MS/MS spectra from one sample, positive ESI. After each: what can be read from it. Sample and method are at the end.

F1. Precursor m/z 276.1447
73.0658 100 C4H9O+
85.0292 53 C4H5O2+
101.0240 20 C4H5O3+
101.0604 26 C5H9O2+
111.0445 29 C6H7O2+
113.0601 62 C6H9O2+
117.0550 46 C5H9O3+
129.0551 23 C6H9O3+
131.0343 29 C5H7O4+
131.0707 28 C6H11O3+
136.0760 11 C8H10NO+
143.0706 45
173.0813 12 C8H13O4+
203.0919 23 C9H15O5+
-> Ion formula probably C12H22NO6+. Elutes at 3.6 min.

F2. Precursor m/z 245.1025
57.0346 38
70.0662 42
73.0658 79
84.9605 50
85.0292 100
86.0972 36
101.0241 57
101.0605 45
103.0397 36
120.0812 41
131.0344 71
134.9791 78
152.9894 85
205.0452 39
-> Low-mass fragments fit 120.0812 C8H10N+, 103.0397 C4H7O3+, 101.0605 C5H9O2+, 101.0241 C4H5O3+, 86.0972 C5H12N+, 85.0292 C4H5O2+, 73.0658 C4H9O+, 70.0662 C4H8N+, 57.0346 C3H5O+. Often a marker: 120.0812 (phenylalanine immonium), 86.0972 (leucine or isoleucine immonium), 70.0662 (proline immonium); isomers are possible. Formula: undetermined. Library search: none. Elutes at 3.6 min.

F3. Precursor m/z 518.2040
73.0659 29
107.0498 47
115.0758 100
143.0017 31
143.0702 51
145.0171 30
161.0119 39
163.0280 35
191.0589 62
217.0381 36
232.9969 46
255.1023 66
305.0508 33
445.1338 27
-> Low-mass fragments fit 107.0498 C7H7O+, 73.0659 C4H9O+. Candidate ion formulas, none certain: C26H32NO10+, score 0.13. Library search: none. Elutes at 3.6 min.

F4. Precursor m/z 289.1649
71.0501 25 C4H7O+
73.0658 71 C4H9O+
86.0608 14
99.0448 100 C5H7O2+
101.0240 12 C4H5O3+
101.0604 28 C5H9O2+
115.0394 11 C5H7O3+
117.0550 52 C5H9O3+
127.0395 16 C6H7O3+
143.0706 14
145.0498 60 C6H9O4+
171.1017 10 C9H15O3+
199.0969 18 C10H15O4+
217.1070 13 C10H17O5+
-> Ion formula probably C14H25O6+. Elutes at 3.6 min.

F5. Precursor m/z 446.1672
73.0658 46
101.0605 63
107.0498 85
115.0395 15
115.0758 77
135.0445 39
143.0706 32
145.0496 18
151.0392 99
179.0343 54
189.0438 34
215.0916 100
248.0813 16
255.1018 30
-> Low-mass fragments fit 115.0395 C5H7O3+, 101.0605 C5H9O2+, 73.0658 C4H9O+. Candidate ion formulas, none certain: C19H28NO11+, score 0.36; C18H29N3O8P+, score 0.19. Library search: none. Elutes at 3.6 min.

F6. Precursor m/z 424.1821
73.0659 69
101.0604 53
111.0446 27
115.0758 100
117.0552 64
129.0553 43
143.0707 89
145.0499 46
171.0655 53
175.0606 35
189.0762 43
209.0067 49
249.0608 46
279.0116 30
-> Candidate ion formulas, none certain: C17H30NO11+, score 0.69. If C17H30NO11+: fragments: 249.0608 C9H13O8+, 189.0762 C8H13O5+, 175.0606 C7H11O5+, 171.0655 C8H11O4+, 145.0499 C6H9O4+, 129.0553 C6H9O3+, 117.0552 C5H9O3+, 115.0758 C6H11O2+, 111.0446 C6H7O2+, 101.0604 C5H9O2+, 73.0659 C4H9O+. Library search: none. Elutes at 3.6 min.

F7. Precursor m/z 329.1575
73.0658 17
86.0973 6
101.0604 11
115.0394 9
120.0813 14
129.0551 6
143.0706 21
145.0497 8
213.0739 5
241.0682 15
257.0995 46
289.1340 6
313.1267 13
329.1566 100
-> Low-mass fragments fit 120.0813 C8H10N+, 115.0394 C5H7O3+, 101.0604 C5H9O2+, 86.0973 C5H12N+, 73.0658 C4H9O+. Often a marker: 120.0813 (phenylalanine immonium); isomers are possible. Formula: undetermined. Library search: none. Elutes at 3.7 min.

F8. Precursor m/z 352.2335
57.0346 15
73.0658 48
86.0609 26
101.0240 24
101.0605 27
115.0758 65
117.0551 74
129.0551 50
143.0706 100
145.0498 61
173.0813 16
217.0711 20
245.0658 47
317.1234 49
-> Low-mass fragments fit 117.0551 C5H9O3+, 101.0605 C5H9O2+, 101.0240 C4H5O3+, 86.0609 C4H8NO+, 73.0658 C4H9O+, 57.0346 C3H5O+. Candidate ion formulas, none certain: C16H34NO7+, score 0.46. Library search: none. Elutes at 3.7 min.

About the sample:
Organism or sample type: Fusarium fujikuroi
Acquired on: Q Exactive
Material: culture extract
Medium: high-nitrogen ICI medium (60 mM NH4NO3)
Treatment: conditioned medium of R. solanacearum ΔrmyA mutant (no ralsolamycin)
Project: Fusarium
Tags: Co-Culture 10% ICI 100% ICI
